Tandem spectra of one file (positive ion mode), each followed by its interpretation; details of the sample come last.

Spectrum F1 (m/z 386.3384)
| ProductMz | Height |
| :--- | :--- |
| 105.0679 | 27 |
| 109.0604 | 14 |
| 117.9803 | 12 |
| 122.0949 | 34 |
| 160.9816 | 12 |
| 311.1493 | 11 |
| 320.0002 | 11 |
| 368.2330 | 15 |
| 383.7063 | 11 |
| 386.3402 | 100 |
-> A weak lead: FA 18:1 amide of phenethylamine, C26H43NO, [M+H]+. RT 676 s.

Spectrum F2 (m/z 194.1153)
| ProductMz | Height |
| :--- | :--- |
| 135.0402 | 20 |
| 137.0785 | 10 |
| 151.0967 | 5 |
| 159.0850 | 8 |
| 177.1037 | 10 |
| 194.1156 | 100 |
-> Best ion formula, uncertain: C11H16NO2+. This scan alone may not settle the call. RT 676 s.

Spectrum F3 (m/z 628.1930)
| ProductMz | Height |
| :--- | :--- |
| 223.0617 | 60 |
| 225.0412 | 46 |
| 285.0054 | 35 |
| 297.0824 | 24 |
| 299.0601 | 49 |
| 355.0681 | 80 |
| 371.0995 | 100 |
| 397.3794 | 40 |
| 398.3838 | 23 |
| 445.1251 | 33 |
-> Formula: undetermined. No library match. RT 680 s.

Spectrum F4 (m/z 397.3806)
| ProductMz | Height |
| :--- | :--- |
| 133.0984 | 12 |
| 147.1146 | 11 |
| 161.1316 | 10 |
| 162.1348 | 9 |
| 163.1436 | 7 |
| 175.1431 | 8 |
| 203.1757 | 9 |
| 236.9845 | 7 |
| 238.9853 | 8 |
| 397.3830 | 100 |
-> Low-mass fragments fit 161.1316 C12H17+, 147.1146 C11H15+. Formula: undetermined. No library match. RT 681 s.

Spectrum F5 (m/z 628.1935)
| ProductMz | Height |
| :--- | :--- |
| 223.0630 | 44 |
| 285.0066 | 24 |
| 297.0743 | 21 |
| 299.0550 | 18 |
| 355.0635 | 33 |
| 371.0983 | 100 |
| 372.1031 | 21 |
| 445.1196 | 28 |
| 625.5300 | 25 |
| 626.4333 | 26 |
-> Reads as siloxane background ion. This scan alone may not settle the call. RT 685 s.

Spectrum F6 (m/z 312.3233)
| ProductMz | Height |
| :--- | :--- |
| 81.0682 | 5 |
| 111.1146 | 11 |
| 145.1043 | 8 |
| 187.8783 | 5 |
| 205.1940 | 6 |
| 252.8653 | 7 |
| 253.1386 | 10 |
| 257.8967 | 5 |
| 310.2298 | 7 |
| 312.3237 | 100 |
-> Best ion formula, uncertain: C20H42NO+. This scan alone may not settle the call. RT 687 s.

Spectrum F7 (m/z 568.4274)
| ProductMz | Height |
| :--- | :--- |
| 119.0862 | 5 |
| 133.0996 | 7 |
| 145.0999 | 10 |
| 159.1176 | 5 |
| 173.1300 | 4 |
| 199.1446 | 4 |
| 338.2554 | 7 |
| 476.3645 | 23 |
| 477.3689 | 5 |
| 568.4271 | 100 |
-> Low-mass fragments fit 145.0999 C11H13+, 133.0996 C10H13+. Formula: undetermined. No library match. RT 689 s.

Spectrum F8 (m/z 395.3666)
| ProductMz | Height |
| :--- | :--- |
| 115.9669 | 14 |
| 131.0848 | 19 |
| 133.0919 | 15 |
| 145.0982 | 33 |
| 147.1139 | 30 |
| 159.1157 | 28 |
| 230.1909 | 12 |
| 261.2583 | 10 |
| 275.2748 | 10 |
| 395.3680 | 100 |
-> Low-mass fragments fit 159.1157 C12H15+, 131.0848 C10H11+. Formula: undetermined. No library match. RT 690 s.

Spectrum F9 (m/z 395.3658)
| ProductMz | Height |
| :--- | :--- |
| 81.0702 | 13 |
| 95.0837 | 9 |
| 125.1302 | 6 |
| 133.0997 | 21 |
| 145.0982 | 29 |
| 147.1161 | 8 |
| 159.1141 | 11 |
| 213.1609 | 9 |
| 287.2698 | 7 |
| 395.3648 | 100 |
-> Best ion formula, uncertain: C29H47+. RT 691 s.

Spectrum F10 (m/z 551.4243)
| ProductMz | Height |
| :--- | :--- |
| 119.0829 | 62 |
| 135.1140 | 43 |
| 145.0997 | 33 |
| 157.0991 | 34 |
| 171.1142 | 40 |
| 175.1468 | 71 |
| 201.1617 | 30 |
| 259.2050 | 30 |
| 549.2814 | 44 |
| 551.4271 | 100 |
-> Low-mass fragments fit 157.0991 C12H13+, 145.0997 C11H13+. Formula: undetermined. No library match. RT 691 s.

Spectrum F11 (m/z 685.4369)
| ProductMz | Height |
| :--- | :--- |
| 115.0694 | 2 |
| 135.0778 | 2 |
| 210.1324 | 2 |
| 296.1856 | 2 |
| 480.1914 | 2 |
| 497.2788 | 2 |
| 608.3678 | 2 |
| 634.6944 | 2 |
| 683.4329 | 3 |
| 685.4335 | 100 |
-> Best ion formula, uncertain: C42H63NaO4P+. Another ion of the same compound would help confirm this. RT 692 s.

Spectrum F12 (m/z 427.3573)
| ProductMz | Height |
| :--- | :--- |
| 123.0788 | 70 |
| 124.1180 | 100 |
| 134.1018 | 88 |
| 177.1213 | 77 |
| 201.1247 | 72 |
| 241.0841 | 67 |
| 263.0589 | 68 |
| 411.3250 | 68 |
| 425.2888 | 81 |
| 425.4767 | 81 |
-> Best ion formula, uncertain: C29H47O2+. This scan alone may not settle the call. RT 696 s.

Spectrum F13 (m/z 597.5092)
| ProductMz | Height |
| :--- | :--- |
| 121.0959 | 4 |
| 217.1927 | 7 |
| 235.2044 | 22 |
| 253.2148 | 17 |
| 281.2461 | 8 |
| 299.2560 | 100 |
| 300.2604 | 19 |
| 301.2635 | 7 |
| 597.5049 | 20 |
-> Best ion formula, uncertain: C36H69O6+. RT 697 s.
Peaks: 217.1927 C16H25+; 235.2044 C16H27O+; 253.2148 C16H29O2+; 281.2461 C18H33O2+; 299.2560 C18H35O3+; 597.5049 precursor

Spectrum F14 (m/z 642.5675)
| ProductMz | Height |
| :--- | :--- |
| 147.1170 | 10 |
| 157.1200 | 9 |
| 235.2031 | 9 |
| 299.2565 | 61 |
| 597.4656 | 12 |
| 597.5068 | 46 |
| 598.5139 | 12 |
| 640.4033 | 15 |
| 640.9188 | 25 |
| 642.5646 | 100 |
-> Best ion formula, uncertain: C38H76NO6+. This scan alone may not settle the call. RT 697 s.

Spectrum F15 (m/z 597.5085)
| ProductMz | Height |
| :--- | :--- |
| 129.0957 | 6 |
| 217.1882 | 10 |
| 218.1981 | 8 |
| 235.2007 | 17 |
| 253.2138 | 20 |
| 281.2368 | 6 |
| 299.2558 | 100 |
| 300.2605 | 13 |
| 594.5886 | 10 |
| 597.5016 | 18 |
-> Best ion formula, uncertain: C36H69O6+. This scan alone may not settle the call. RT 699 s.
Peaks: 253.2138 C16H29O2+; 299.2558 C18H35O3+; 597.5016 precursor

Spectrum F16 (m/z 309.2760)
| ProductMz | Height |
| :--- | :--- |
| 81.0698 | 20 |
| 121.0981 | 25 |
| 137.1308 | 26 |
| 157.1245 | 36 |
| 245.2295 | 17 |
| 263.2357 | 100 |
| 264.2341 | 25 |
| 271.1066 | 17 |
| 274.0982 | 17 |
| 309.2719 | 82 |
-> Low-mass fragments fit 137.1308 C10H17+, 81.0698 C6H9+. Formula: undetermined. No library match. RT 703 s.

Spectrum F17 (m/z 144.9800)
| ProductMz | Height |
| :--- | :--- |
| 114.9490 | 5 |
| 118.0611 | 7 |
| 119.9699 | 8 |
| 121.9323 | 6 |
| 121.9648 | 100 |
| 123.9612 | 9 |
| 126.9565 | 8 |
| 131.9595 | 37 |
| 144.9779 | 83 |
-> Reads as inorganic or metal-containing ion. RT 704 s.

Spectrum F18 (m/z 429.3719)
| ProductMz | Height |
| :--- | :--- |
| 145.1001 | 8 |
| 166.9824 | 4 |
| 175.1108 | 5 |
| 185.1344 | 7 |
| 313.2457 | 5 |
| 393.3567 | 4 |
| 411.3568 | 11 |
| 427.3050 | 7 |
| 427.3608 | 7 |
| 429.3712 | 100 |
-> Ion formula C29H49O2+; adduct and structure open. RT 705 s.

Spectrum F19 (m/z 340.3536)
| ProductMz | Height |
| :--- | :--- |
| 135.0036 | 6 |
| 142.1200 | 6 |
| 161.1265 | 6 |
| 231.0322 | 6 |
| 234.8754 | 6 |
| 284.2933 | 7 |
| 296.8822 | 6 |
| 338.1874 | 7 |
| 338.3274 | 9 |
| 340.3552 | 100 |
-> Ion formula C22H46NO+; adduct and structure open. This scan alone may not settle the call. RT 706 s.

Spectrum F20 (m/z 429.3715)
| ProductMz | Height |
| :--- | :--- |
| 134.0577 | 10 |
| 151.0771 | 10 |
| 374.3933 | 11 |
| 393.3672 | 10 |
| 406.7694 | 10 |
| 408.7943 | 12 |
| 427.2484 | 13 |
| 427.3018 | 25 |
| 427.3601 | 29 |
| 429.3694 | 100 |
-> Best ion formula, uncertain: C29H49O2+. RT 709 s.

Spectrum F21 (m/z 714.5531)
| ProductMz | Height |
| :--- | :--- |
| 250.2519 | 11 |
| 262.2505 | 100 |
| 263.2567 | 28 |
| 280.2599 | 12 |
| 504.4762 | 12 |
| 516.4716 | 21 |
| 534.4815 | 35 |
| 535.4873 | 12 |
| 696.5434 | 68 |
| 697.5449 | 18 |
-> A weak lead: HexCer 34:2;O3, C40H75NO9, [M+H]+. RT 711 s.
Peaks: 250.2519 C17H32N+; 262.2505 C18H32N+; 280.2599 C18H34NO+; 516.4716 C34H62NO2+; 534.4815 C34H64NO3+

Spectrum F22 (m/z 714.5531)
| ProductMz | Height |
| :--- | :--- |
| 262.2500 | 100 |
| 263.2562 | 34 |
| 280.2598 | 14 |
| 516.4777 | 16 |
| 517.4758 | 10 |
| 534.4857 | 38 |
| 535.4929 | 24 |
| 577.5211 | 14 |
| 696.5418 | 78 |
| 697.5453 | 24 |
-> A weak lead: HexCer 34:2;O3, C40H75NO9, [M+H]+. RT 714 s.
Peaks: 262.2500 C18H32N+; 280.2598 C18H34NO+; 517.4758 C31H65O5+; 534.4857 C34H64NO3+

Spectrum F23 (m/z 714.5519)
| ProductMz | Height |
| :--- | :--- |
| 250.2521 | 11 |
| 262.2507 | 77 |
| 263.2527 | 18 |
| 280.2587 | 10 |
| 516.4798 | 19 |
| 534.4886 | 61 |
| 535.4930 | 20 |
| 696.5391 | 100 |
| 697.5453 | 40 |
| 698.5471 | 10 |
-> Best ion formula, uncertain: C40H76NO9+. This scan alone may not settle the call. RT 714 s.

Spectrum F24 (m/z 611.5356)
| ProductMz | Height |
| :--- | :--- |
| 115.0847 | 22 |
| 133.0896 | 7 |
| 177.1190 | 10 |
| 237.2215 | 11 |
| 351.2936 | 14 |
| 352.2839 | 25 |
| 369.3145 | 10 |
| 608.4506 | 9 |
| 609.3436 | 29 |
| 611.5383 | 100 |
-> Low-mass fragments fit 115.0847 C5H11N2O+. Formula: undetermined. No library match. RT 717 s.

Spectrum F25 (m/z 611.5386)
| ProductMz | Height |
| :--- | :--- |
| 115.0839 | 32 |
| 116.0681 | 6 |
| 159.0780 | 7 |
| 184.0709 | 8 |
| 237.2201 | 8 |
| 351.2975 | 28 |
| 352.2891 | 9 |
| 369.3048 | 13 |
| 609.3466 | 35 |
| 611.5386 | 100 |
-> Formula: undetermined. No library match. RT 719 s.

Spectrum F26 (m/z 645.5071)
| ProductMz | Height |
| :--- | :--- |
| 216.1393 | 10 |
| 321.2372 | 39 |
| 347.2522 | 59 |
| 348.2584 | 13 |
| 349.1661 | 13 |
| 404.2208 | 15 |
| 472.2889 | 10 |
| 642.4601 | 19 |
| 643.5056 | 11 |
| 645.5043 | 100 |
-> Best ion formula, uncertain: C40H69O6+. RT 719 s.

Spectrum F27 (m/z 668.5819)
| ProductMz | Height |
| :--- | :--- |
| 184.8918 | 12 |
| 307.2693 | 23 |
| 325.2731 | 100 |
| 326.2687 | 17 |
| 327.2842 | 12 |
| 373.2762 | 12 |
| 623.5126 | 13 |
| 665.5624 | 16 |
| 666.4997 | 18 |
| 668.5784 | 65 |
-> Best ion formula, uncertain: C40H78NO6+. This scan alone may not settle the call. RT 721 s.

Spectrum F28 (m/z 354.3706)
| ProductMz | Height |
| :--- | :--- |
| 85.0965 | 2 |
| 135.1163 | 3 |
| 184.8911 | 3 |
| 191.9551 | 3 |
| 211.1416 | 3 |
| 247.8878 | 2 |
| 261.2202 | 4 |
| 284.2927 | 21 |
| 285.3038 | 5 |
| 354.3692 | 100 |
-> [M+H]+ of C23H47NO; probably amylamine-C18:0, CCCCCCCCCCCCCCCCCC(=O)NCCCCC or a near isomer. This scan alone may not settle the call. RT 722 s.
Peaks: 135.1163 C10H15+; 284.2927 C18H38NO+ loss of C5H10; 354.3692 precursor
Candidates for C23H47NO [M+H]+, with the chance of each: amylamine-C18:0, CCCCCCCCCCCCCCCCCC(=O)NCCCCC (0.16); N-(3-methylbutyl)octadecanamide, CCCCCCCCCCCCCCCCCC(=O)NCCC(C)C (0.05); other (0.79)

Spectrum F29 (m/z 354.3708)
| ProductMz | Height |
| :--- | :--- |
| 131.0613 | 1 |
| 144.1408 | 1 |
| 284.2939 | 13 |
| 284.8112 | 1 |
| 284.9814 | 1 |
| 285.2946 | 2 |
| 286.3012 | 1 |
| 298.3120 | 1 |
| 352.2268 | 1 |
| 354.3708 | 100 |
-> Ion formula C23H48NO+; adduct and structure open. RT 723 s.

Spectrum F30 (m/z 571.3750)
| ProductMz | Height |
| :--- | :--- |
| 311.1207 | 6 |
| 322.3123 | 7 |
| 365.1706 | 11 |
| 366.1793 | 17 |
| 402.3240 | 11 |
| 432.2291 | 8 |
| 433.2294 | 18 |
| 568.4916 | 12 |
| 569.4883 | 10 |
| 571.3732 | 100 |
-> Formula: undetermined. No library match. RT 727 s.

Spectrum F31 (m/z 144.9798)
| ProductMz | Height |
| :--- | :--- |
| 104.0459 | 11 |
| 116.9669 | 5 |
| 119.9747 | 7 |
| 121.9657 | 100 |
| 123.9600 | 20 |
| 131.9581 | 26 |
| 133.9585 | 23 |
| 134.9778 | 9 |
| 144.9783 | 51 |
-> Reads as inorganic or metal-containing ion. RT 736 s.

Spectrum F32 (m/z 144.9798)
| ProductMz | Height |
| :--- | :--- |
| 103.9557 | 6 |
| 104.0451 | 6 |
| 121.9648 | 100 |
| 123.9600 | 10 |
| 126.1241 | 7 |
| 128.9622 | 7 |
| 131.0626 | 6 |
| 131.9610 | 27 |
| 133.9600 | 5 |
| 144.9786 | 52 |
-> Reads as inorganic or metal-containing ion. RT 739 s.

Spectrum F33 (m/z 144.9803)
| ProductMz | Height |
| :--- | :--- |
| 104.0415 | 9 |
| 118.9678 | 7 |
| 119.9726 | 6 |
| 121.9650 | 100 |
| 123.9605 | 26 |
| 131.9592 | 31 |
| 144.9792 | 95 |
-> Reads as inorganic or metal-containing ion. RT 740 s.

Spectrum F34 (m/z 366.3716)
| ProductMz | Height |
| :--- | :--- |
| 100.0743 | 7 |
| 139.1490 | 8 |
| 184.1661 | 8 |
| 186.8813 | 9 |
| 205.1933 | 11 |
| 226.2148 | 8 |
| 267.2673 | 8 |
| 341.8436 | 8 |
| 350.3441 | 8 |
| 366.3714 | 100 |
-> Best ion formula, uncertain: C24H48NO+. This scan alone may not settle the call. RT 741 s.

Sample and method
Organism: Mus musculus
Acquired on: maXis
Preparation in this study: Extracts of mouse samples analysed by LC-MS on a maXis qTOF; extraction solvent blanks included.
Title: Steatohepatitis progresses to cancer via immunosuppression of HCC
Tags: HCC, NAFLD, NASH
Repository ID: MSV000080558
